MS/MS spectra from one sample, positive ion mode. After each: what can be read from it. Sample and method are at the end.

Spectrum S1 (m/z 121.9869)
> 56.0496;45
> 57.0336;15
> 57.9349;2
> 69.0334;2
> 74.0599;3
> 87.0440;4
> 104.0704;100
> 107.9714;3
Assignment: No confident match or formula. tR 18.4 min.

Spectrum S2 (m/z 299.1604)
> 81.0698;2 [C6H9+]
> 83.0854;7 [C6H11+]
> 95.0854;3 [C7H11+]
> 97.1010;2 [C7H13+]
> 107.0852;2 [C8H11+]
> 109.1010;3 [C8H13+]
> 121.1011;2 [C9H13+]
> 131.0854;2 [C10H11+]
> 133.0757;2
> 133.1010;2 [C10H13+]
> 145.1009;2 [C11H13+]
> 159.1162;2 [C12H15+]
> 171.1170;2 [C13H15+]
> 183.1165;2 [C14H15+]
> 197.1321;2 [C15H17+]
> 211.1478;4 [C16H19+ (loss of CH5NaO3)]
> 225.1632;2 [C17H21+ (loss of H3NaO3)]
> 235.1483;3
> 239.1427;3 [C17H19O+ (loss of H5NaO2)]
> 239.1787;2
> 253.1582;8
> 253.1944;5
> 267.1369;2
> 271.2052;2
> 281.1532;13
> 281.1891;4
> 285.1479;4
> 299.1617;100 [precursor]
Assignment: Likely formula C17H24O3 ([M+Na]+, ion C17H24NaO3+). Another ion of the same compound would help confirm this. tR 18.4 min.

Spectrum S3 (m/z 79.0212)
> 61.0107;19 [C2H5S+ (loss of H2O)]
> 62.0185;4
> 62.9899;2
> 63.9978;52
> 79.0211;100 [precursor]
Assignment: C2H6OS, seen as [M+H]+; assigned to Dimethyl sulfoxide, C[S+](C)[O-]. tR 18.4 min.
Chance of each structure for C2H6OS [M+H]+: Dimethyl sulfoxide, C[S+](C)[O-]: 0.90 | none of these: 0.10

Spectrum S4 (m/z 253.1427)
> 57.0700;6 [C4H9+]
> 165.0544;34 [C9H9O3+ (loss of C5H12O)]
> 179.1063;17 [C11H15O2+ (loss of C3H6O2)]
> 193.1220;4
> 221.1167;100 [C13H17O3+ (loss of CH4O)]
> 235.1477;2
> 235.1683;3
Assignment: Likely formula C14H20O4 ([M+H]+, ion C14H21O4+). tR 18.4 min.

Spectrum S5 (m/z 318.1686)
> 69.0700;2
> 95.0854;2
> 103.0389;29 [C4H7O3+]
> 105.0698;100 [C8H9+]
> 119.0489;3
> 121.0646;6 [C8H9O+]
> 122.0807;4
> 123.0844;3
> 123.1169;3
> 147.0802;39 [C10H11O+]
> 151.0751;23 [C9H11O2+]
> 197.0806;21 [C10H13O4+]
> 223.0960;11 [C12H15O4+ (loss of C6H9N)]
> 255.1735;4
> 272.2095;5
> 282.1917;3
> 283.1688;4
> 286.1810;2
> 300.1654;5
> 300.1932;11
> 313.1424;2
Assignment: Likely formula C18H20O4 ([M+NH4]+, ion C18H24NO4+). tR 18.5 min.

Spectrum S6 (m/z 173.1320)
> 95.0852;1 [C7H11+ (loss of C6H6)]
> 101.0596;1
> 105.0697;1 [C8H9+ (loss of C5H8)]
> 111.0438;2
> 117.0696;2 [C9H9+ (loss of C4H8)]
> 119.0857;1 [C9H11+ (loss of C4H6)]
> 129.0543;1
> 129.0698;1 [C10H9+ (loss of C3H8)]
> 131.0854;11 [C10H11+ (loss of C3H6)]
> 145.0648;1
> 145.1010;10 [C11H13+ (loss of C2H4)]
> 155.0702;2
> 155.0853;1
> 158.0723;1
> 158.1088;1 [C12H14+•]
> 159.0129;6
> 173.1322;100 [precursor]
Assignment: Tentative composition C13H17+. tR 18.5 min.
Chance of each structure: 1,1,6-Trimethyl-1,2-dihydronaphthalene, Cc1ccc2c(c1)C=CCC2(C)C as [M+H]+: 0.09 | 4,6,7-trimethyl-1,2,3,4-tetrahydronaphthalen-1-ol, Cc1cc2c(cc1C)C(O)CCC2C as [M+H-H2O]+: 0.04 | none of these: 0.87

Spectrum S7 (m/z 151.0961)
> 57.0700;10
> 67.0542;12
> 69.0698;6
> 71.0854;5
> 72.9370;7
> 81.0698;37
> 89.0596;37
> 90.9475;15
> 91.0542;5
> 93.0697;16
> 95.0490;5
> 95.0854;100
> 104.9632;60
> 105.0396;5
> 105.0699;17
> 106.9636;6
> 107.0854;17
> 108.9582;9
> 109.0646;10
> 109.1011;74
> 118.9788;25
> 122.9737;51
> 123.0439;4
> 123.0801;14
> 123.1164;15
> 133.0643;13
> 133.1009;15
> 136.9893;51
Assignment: Likely formula C6H14O4 ([M+H]+, ion C6H15O4+). Much of the strong signal is not assigned to this ion. tR 18.5 min.

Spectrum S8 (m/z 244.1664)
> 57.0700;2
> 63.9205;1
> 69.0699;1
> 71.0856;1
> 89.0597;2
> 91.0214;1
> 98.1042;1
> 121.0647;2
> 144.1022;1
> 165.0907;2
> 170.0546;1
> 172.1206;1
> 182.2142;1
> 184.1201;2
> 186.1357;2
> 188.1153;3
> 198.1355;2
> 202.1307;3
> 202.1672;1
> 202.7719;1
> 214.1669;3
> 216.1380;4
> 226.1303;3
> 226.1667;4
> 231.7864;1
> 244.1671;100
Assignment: Fragments with one fitting formula: 144.1022 C7H14NO2+, 89.0597 C4H9O2+, 71.0856 C5H11+, 69.0699 C5H9+, 57.0700 C4H9+. tR 18.5 min.

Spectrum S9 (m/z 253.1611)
> 81.0698;3 [C6H9+]
> 95.0855;3 [C7H11+]
> 98.9840;1
> 105.0697;5 [C8H9+]
> 107.0854;2 [C8H11+]
> 109.1010;2 [C8H13+]
> 119.0854;22 [C9H11+]
> 121.1010;2 [C9H13+]
> 123.1166;2 [C9H15+]
> 133.1009;3 [C10H13+]
> 135.1166;2 [C10H15+]
> 147.1166;4 [C11H15+]
> 149.1323;1 [C11H17+]
> 161.1322;2 [C12H17+ (loss of C3H8OS)]
> 163.1479;2 [C12H19+ (loss of C3H6OS)]
> 165.0544;6
> 175.1476;1 [C13H19+ (loss of C2H6OS)]
> 177.1634;2 [C13H21+ (loss of C2H4OS)]
> 179.1063;2
> 193.1218;2
> 203.1791;9 [C15H23+ (loss of H2OS)]
> 211.1114;1
> 211.1476;2
> 221.1167;15
> 235.1116;1
> 235.1478;2
> 235.1685;2
> 253.1610;100 [precursor]
Assignment: Tentative composition C15H25OS+. A better scan would help confirm this. tR 18.5 min.

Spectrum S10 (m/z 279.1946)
> 81.0698;11 [C6H9+]
> 95.0854;15 [C7H11+]
> 107.0854;9 [C8H11+]
> 109.1010;15 [C8H13+]
> 121.1010;12 [C9H13+]
> 123.1167;10 [C9H15+]
> 161.1324;10 [C12H17+]
> 167.0853;15
> 187.1478;9 [C14H19+ (loss of C3H8O3)]
> 195.0801;26
> 201.1634;18 [C15H21+ (loss of C2H6O3)]
> 205.1220;13 [C13H17O2+ (loss of C4H10O)]
> 205.1582;12 [C14H21O+ (loss of C3H6O2)]
> 215.1786;10 [C16H23+ (loss of CH2O2 + H2O)]
> 216.0523;10
> 219.1739;19 [C15H23O+ (loss of C2H4O2)]
> 223.0748;87
> 233.0585;12
> 233.1322;16
> 233.1898;14 [C16H25O+ (loss of CH2O2)]
> 247.1683;46 [C16H23O2+ (loss of CH4O)]
> 251.0698;27
> 251.1417;11
> 261.1272;17
> 261.1634;9
> 261.1842;32 [C17H25O2+ (loss of H2O)]
> 265.1783;9 [C16H25O3+ (loss of CH2)]
> 279.1931;100 [precursor]
Assignment: The ion is C17H27O3+. tR 18.5 min.

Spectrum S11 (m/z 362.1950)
> 87.0440;6 [C4H7O2+]
> 103.0389;29 [C4H7O3+]
> 105.0698;100 [C8H9+]
> 119.0489;2
> 121.0645;7 [C8H9O+]
> 133.0646;18 [C9H9O+]
> 135.0802;13 [C9H11O+]
> 139.0751;5 [C8H11O2+]
> 147.0802;21 [C10H11O+]
> 149.0595;6 [C9H9O2+]
> 149.0959;45 [C10H13O+]
> 163.1114;8 [C11H15O+]
> 165.0910;3
> 177.0908;55 [C11H13O2+]
> 191.1063;6 [C12H15O2+]
> 195.1015;4
> 223.0962;3
> 237.1270;2
> 241.1065;10 [C12H17O5+]
Assignment: Likely formula C20H24O5 ([M+NH4]+, ion C20H28NO5+). tR 18.5 min.

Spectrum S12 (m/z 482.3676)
> 57.0336;100 [C3H5O+]
> 59.0492;29 [C3H7O+]
> 81.0697;6 [C6H9+]
> 99.0803;25 [C6H11O+]
> 101.0961;5 [C6H13O+]
> 115.0752;15 [C6H11O2+]
> 117.0908;8 [C6H13O2+]
> 157.1221;34 [C9H17O2+]
Assignment: Likely formula C24H48O8 ([M+NH4]+, ion C24H52NO8+). tR 18.5 min.
Chance of each structure for C24H48O8 [M+NH4]+: C=CCOCC(C)OCC(C)OCC(C)OCC(C)OCC(C)OCC(C)OCC(C)O (in silico): 0.22 | none of these: 0.78

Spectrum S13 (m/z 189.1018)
> 69.0697;1 [C5H9+]
> 81.0698;2 [C6H9+]
> 91.0540;1 [C7H7+ (loss of C4H6N2O)]
> 93.0697;1 [C7H9+ (loss of C4H4N2O)]
> 95.0854;3 [C7H11+ (loss of C4H2N2O)]
> 105.0697;2 [C8H9+ (loss of C3H4N2O)]
> 107.0854;2 [C8H11+ (loss of C3H2N2O)]
> 109.1008;1
> 119.0853;7 [C9H11+ (loss of C2H2N2O)]
> 121.1008;1 [C9H13+ (loss of C2N2O)]
> 133.1009;8 [C10H13+ (loss of CN2O)]
> 143.0854;2
> 145.1009;2
> 147.0800;1 [C10H11O+ (loss of CH2N2)]
> 147.1165;6
> 161.0956;2
> 161.1070;1 [C10H13N2+ (loss of CO)]
> 161.1320;4
> 171.0803;1
> 171.1164;2
> 189.1018;100 [precursor]
Assignment: Tentative composition C11H13N2O+. tR 18.6 min.
Chance of each structure for C11H12N2O [M+H]+: Antipyrine, Cc1cc(=O)n(-c2ccccc2)n1C: 0.21 | none of these: 0.79

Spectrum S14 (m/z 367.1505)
> 59.0492;1 [C3H7O+]
> 81.0697;1 [C6H9+]
> 93.0697;1 [C7H9+]
> 95.0855;2 [C7H11+]
> 107.0855;1 [C8H11+]
> 109.1010;1 [C8H13+]
> 121.1009;1 [C9H13+]
> 133.1010;1 [C10H13+]
> 135.1165;1 [C10H15+]
> 147.1165;1 [C11H15+]
> 149.0955;1 [C10H13O+]
> 157.1009;1 [C12H13+]
> 173.1322;1 [C13H17+]
> 262.0799;1 [C12H15NaO5+•]
> 263.0892;1 [C12H16NaO5+]
> 307.1322;1 [C20H19O3+ (loss of H5NaO2)]
> 307.1692;1
> 307.2062;1
> 309.1452;2 [C18H22NaO3+ (loss of C2H2O2)]
> 321.1844;2
> 321.2235;2
> 331.1672;1
> 335.1642;2
> 335.2190;1
> 349.1795;3
> 349.2172;5
> 353.1754;1
> 367.1507;100 [precursor]
Assignment: Likely formula C20H24O5 ([M+Na]+, ion C20H24NaO5+). tR 18.6 min.

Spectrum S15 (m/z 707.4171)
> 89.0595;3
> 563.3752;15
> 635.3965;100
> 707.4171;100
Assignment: Likely formula C33H64O14 ([M+Na]+, ion C33H64NaO14+). Another ion of the same compound would help confirm this. tR 18.6 min.

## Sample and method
Acquired on: Q Exactive HF
Preparation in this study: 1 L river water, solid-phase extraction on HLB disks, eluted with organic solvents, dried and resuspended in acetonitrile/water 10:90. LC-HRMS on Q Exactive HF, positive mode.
Setting: river, Luxembourg monitoring
Method: LC-HRMS Q Exactive HF, positive mode
Material: river surface water
Extract: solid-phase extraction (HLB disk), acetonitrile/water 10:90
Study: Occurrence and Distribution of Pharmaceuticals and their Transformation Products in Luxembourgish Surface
